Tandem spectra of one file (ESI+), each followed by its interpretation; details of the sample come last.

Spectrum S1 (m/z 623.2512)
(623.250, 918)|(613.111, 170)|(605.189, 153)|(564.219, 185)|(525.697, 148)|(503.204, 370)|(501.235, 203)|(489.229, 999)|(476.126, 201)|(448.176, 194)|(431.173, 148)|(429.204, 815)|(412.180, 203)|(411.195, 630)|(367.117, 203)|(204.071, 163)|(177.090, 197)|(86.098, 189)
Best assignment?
Formula candidates: C29H37F2N4O9+, score 0.09.

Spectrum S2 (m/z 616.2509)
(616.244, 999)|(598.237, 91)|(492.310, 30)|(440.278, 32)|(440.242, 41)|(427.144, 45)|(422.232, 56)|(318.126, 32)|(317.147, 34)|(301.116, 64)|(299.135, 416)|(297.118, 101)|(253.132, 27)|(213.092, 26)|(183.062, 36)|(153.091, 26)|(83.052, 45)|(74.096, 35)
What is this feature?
Small ions: 153.091 C9H13O2+, 74.096 C4H12N+. Formula candidates: C30H43NNaO9S+, score 0.21.

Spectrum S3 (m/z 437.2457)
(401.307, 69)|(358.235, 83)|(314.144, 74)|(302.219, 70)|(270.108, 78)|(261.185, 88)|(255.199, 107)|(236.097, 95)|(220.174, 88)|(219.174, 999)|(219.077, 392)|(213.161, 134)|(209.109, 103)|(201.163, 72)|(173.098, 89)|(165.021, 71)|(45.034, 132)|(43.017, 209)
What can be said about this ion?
Small ions: 43.017 C2H3O+.

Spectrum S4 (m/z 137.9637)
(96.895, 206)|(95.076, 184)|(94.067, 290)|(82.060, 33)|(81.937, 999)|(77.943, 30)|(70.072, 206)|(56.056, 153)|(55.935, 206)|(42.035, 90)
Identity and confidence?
Likely inorganic or metal-containing ion. Confidence 0.80.

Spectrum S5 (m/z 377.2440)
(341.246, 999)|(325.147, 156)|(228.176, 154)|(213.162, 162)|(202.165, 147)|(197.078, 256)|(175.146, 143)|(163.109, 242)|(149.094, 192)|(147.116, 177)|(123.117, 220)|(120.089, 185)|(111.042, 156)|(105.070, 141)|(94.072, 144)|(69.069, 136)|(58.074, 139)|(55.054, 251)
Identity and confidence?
Small ions: 123.117 C9H15+, 105.070 C8H9+, 69.069 C5H9+, 55.054 C4H7+.

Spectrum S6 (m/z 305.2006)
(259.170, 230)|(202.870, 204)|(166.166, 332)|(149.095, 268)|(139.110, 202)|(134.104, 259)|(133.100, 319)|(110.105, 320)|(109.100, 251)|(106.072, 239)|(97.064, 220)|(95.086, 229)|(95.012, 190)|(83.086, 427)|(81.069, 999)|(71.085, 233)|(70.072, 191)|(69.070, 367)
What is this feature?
Ion formula probably C21H25N2+. Some main peaks are unassigned, so the spectrum may be mixed.

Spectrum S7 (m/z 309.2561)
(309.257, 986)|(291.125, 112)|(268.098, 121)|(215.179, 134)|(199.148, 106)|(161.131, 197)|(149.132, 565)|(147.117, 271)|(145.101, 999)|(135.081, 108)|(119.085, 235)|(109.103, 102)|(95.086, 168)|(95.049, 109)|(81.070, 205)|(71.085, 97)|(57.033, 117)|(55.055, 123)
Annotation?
Formula candidates: C23H33+, score 0.67. If C23H33+: fragments: 215.179 C16H23+, 199.148 C15H19+, 161.131 C12H17+, 149.132 C11H17+, 147.117 C11H15+, 145.101 C11H13+, 119.085 C9H11+, 95.086 C7H11+, 81.070 C6H9+, 71.085 C5H11+.

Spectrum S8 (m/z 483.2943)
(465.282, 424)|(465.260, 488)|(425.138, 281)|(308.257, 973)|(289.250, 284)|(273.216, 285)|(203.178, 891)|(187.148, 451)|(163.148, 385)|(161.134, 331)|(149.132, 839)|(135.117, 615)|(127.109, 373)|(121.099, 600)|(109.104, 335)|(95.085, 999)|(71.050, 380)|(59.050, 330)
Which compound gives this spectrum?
Small ions: 163.148 C12H19+, 149.132 C11H17+, 135.117 C10H15+, 95.085 C7H11+.

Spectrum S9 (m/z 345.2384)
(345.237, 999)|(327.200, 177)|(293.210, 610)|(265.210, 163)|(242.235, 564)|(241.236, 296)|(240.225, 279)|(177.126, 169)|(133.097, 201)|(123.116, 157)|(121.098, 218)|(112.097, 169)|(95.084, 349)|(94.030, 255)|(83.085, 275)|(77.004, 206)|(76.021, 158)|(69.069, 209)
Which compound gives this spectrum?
Small ions: 123.116 C9H15+, 83.085 C6H11+, 69.069 C5H9+.

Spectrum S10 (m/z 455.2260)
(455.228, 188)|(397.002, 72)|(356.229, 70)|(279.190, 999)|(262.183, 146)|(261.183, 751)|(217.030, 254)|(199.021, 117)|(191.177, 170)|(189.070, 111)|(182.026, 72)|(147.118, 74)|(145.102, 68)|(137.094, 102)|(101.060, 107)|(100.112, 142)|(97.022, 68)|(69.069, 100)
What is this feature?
Small ions: 145.102 C11H13+, 101.060 C5H9O2+, 100.112 C6H14N+, 69.069 C5H9+.

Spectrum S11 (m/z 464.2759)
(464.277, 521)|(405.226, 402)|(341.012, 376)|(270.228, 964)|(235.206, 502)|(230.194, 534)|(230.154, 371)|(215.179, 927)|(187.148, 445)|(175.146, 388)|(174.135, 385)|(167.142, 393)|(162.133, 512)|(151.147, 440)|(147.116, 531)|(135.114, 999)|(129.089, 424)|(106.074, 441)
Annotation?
Small ions: 174.135 C6H16N5O+, 147.116 C11H15+.

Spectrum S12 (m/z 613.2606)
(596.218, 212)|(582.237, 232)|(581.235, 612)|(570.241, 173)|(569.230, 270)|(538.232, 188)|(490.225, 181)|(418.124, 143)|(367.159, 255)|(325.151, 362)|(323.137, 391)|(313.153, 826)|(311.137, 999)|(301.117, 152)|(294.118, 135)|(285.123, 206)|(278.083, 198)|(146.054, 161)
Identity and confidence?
Losses from the precursor: CH4O to 581.235.

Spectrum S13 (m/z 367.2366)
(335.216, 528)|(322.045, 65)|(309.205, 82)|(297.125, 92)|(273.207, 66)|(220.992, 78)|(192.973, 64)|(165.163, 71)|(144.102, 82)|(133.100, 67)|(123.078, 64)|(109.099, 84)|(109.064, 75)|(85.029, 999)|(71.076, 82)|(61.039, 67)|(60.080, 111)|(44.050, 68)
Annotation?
Small ions: 165.163 C12H21+, 144.102 C7H14NO2+, 133.100 C10H13+, 85.029 C4H5O2+, 60.080 C3H10N+, 44.050 C2H6N+.

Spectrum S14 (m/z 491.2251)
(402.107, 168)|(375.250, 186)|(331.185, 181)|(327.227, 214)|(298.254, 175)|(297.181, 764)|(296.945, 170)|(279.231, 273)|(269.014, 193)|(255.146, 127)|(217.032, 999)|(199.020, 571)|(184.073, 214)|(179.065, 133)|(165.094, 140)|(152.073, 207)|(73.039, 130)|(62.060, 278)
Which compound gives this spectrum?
Small ions: 73.039 C2H5N2O+, 62.060 C2H8NO+.

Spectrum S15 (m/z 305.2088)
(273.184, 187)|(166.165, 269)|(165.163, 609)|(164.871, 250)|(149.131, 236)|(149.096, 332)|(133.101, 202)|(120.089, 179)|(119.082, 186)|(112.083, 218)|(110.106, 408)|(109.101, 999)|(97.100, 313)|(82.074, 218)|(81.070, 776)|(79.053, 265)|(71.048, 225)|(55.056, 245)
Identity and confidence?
Losses from the precursor: CH4O to 273.184. Small ions: 165.163 C12H21+, 109.101 C8H13+, 81.070 C6H9+, 79.053 C6H7+. Formula candidates: C19H29O3+, score 0.20.

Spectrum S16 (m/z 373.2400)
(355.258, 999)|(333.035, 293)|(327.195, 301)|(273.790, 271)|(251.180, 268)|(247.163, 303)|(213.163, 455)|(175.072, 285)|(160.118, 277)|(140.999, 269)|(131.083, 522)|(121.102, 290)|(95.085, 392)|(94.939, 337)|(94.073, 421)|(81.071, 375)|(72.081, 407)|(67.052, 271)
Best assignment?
Small ions: 95.085 C7H11+, 81.071 C6H9+, 72.081 C4H10N+.

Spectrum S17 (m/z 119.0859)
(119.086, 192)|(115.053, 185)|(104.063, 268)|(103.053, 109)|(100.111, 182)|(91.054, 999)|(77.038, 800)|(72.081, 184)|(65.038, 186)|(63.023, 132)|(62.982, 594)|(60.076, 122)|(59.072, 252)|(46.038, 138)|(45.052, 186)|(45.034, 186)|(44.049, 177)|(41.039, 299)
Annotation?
Ion formula probably C9H11+. The call may need more than this one scan.

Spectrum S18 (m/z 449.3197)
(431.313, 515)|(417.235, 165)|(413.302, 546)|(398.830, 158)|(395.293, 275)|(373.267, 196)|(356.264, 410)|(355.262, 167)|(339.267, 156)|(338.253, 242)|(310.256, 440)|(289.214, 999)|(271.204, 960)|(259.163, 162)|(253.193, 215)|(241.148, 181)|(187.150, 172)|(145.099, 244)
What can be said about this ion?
Formula candidates: C22H45N2O7+, score 0.42.

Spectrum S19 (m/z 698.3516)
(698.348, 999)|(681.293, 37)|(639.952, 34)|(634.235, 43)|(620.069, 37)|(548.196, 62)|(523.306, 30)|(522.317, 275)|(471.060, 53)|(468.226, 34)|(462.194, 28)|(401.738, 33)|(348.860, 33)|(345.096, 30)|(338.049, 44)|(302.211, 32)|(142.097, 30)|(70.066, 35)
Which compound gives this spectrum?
Small ions: 142.097 C6H12N3O+, 70.066 C4H8N+.

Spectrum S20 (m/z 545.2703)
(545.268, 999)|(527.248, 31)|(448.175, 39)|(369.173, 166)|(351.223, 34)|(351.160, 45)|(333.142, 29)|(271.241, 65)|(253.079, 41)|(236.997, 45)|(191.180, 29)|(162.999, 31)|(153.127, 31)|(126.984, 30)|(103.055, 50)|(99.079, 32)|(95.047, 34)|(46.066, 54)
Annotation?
Small ions: 46.066 C2H8N+.

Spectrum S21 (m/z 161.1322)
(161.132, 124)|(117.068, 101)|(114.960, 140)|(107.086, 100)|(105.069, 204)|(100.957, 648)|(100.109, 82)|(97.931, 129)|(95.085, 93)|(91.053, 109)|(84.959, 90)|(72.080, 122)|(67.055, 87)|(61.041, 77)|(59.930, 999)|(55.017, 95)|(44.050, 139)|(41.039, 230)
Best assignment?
Ion formula probably C12H17+. Some main peaks are unassigned, so the spectrum may be mixed.

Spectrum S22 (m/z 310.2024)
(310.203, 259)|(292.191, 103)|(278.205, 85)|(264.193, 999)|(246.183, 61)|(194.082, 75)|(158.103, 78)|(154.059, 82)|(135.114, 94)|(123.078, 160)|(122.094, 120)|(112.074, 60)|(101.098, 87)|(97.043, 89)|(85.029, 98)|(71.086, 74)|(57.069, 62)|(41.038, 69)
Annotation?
Small ions: 85.029 C4H5O2+, 71.086 C5H11+, 57.069 C4H9+, 41.038 C3H5+.

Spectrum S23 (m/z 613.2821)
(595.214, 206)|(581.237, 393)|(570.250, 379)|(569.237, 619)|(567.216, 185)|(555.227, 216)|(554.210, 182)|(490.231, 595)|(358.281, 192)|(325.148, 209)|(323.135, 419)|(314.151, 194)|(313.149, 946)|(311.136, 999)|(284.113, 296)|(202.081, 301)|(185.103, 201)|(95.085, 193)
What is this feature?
Losses from the precursor: C3H9N to 554.210. Small ions: 95.085 C7H11+.

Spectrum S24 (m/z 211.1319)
(175.112, 199) = C12H15O+ (2 H2O lost)|(169.100, 335)|(166.940, 236)|(155.086, 182)|(132.094, 200) = C10H12+•|(119.083, 387)|(107.085, 312) = C8H11+ (C4H8O3 lost)|(97.045, 256)|(95.084, 305)|(95.049, 220) = C6H7O+ (C6H12O2 lost)|(91.053, 999) = C7H7+ (C5H12O3 lost)|(83.049, 489) = C5H7O+ (C7H12O2 lost)|(81.069, 336)|(81.034, 596) = C5H5O+ (C7H14O2 lost)|(71.014, 225)|(69.034, 531) = C4H5O+ (C8H14O2 lost)|(55.056, 292)|(43.018, 594) = C2H3O+ (C10H16O2 lost)
What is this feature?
Ion formula probably C12H19O3+. Confidence 0.85.

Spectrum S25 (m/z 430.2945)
(430.292, 144) = C26H40NO4+ (precursor)|(412.276, 74)|(370.800, 62)|(355.261, 92) = C24H35O2+ (C2H5NO2 lost)|(351.177, 82)|(337.252, 265) = C24H33O+ (C2H7NO3 lost)|(319.241, 68) = C24H31+ (C2H9NO4 lost)|(309.255, 114)|(227.138, 90)|(223.163, 77)|(202.061, 63)|(176.090, 82)|(145.047, 72)|(125.060, 60) = C7H9O2+|(121.100, 150) = C9H13+|(100.111, 999) = C6H14N+|(85.064, 73) = C5H9O+|(55.055, 159) = C4H7+
What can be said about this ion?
Ion formula probably C26H40NO4+. Confidence 0.52.

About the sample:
Source: Homo sapiens
Mass spectrometer: 6545 Q-TOF LC/MS
Study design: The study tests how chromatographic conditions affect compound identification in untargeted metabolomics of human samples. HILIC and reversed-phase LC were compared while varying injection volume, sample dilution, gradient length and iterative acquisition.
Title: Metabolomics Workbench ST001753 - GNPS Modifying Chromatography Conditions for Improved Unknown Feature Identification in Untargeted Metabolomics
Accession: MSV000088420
